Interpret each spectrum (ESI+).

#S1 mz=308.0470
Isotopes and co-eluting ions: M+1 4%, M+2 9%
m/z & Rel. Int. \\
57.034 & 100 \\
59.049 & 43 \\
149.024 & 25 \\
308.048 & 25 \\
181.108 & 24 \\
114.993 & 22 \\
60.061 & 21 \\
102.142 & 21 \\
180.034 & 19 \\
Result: No confident formula. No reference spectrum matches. Retention 211 s. CE 35.

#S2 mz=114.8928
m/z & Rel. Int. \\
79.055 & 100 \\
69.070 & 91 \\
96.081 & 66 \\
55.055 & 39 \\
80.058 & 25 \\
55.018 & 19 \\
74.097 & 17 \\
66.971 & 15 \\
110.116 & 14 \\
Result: No confident formula. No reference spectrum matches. Retention 207 s. CE 35.

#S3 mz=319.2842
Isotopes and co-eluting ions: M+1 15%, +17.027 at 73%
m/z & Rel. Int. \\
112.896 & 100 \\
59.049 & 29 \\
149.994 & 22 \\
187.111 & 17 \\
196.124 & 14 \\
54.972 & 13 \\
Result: Best ion formula, uncertain: C18H39O4+. Another ion of the same compound would help confirm this. Much of the strong signal is not assigned to this ion. Retention 210 s. CE 35.

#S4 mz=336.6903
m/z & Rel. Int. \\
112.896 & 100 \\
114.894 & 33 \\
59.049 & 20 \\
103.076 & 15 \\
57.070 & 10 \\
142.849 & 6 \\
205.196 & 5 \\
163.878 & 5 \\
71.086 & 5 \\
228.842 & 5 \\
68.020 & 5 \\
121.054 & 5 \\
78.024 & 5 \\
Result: Reads as inorganic or metal-containing ion. Retention 211 s. CE 35.

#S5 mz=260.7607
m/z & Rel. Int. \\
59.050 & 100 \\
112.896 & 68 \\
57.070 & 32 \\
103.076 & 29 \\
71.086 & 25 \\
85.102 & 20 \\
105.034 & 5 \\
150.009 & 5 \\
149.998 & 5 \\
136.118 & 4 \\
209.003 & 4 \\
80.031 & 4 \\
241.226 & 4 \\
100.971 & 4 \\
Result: No confident formula. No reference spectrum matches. The spectrum may be mixed. Retention 211 s. CE 35.

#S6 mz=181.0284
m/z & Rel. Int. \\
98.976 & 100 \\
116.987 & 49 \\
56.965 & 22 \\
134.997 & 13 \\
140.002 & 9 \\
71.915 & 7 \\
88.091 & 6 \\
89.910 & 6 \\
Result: Reads as inorganic or metal-containing ion. Retention 206 s. CE 35.

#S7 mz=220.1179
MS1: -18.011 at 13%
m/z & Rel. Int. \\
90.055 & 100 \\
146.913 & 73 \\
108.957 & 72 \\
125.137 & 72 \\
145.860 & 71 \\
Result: C9H18NO5+; most likely C9H17NO5 as [M+H]+. No structure assigned. Much of the strong signal is not assigned to this ion. Retention 209 s. CE 35.

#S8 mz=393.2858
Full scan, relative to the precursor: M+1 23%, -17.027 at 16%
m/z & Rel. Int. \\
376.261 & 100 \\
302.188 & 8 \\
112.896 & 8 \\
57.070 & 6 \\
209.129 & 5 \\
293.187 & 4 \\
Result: Losses from the precursor: NH3 to 376.261. Tentatively CC(C)(C)C(=O)Nc1cc(NC(=O)C(C)(C)C)cc(NC(=O)C(C)(C)C)c1 or a related isomer (C21H33N3O3, [M+NH4]+). Retention 209 s. CE 35.
Possible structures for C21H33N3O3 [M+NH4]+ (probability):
- 0.36 CC(C)(C)C(=O)Nc1cc(NC(=O)C(C)(C)C)cc(NC(=O)C(C)(C)C)c1
- 0.64 other

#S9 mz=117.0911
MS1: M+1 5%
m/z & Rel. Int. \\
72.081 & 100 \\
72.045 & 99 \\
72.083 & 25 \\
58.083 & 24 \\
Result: Best ion formula, uncertain: C6H13O2+. Possibly formed in the source. Much of the strong signal is not assigned to this ion. Retention 207 s. CE 35.

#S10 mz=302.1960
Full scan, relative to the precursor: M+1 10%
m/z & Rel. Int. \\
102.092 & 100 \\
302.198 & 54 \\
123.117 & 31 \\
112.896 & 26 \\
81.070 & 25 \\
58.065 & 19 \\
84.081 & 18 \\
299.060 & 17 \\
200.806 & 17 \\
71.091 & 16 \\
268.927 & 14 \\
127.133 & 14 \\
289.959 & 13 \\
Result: Main product ions: 123.117 C9H15+, 102.092 C5H12NO+, 81.070 C6H9+. Best ion formula, uncertain: C15H28NO5+. Retention 209 s. CE 35.
Possible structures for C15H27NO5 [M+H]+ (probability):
- 0.13 CC1(C)CC(OC(=O)CCC(=O)O)CC(C)(C)N1CCO
- 0.87 other

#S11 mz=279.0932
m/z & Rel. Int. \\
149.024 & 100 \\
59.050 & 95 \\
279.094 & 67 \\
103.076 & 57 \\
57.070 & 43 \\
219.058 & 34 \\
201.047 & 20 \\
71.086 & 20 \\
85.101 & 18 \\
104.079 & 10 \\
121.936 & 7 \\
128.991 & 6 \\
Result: Best ion formula, uncertain: C18H16OP+. The spectrum may be mixed. Retention 207 s. CE 35.

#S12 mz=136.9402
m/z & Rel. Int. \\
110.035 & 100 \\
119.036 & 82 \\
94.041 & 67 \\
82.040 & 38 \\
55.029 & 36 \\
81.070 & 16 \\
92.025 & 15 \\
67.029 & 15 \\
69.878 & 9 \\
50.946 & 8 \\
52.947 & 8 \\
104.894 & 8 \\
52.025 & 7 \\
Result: No confident formula. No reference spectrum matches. The spectrum may be mixed. Retention 209 s. CE 35.

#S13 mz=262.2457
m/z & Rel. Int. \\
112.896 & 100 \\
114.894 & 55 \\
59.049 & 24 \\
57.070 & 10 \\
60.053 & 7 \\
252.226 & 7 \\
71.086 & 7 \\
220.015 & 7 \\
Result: Ion formula C15H33O3+; adduct and structure open. The selected precursor is its M+1 isotope peak. The spectrum may be mixed. Retention 207 s. CE 35.

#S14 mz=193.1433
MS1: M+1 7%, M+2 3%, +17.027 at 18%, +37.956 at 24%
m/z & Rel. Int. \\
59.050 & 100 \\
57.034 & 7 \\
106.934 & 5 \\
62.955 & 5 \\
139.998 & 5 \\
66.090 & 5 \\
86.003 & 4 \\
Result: Fragment formulas: 59.050 C3H7O+, 57.034 C3H5O+. Best ion formula, uncertain: C9H21O4+. Retention 211 s. CE 35.
Possible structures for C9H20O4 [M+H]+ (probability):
- 0.20 2-[2-(2-hydroxypropoxy)propoxy]propan-1-ol, CC(O)COC(C)COC(C)CO
- 0.04 CC(CO)OCCCOCCCO (in silico)
- 0.03 CCOCCC(OCC)OCCO (in silico)
- 0.73 other

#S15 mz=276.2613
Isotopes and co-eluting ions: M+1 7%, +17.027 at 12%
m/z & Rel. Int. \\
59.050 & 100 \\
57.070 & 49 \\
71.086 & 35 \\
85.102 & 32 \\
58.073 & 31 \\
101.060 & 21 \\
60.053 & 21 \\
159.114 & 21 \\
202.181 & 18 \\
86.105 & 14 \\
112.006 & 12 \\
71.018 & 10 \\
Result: C16H35O3+; most likely C16H34O3 as [M+H]+. No structure assigned. The selected precursor is its M+1 isotope peak. Retention 209 s. CE 35.

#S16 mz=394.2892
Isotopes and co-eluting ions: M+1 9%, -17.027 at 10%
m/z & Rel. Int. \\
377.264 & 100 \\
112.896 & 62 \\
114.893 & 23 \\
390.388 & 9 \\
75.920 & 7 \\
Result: Losses from the precursor: NH3 to 377.264. Best ion formula, uncertain: C21H37N4O3+. The selected precursor is its M+1 isotope peak. Retention 209 s. CE 35.

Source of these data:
Organism or sample type: Vibrio cholerae
Instrument: Thermo Fusion Orbitrap
Run details: strain: N16961 background; material: bacterial cells; method: hilic pos; sample source: Bacterial origin; factor: mutanat
Project: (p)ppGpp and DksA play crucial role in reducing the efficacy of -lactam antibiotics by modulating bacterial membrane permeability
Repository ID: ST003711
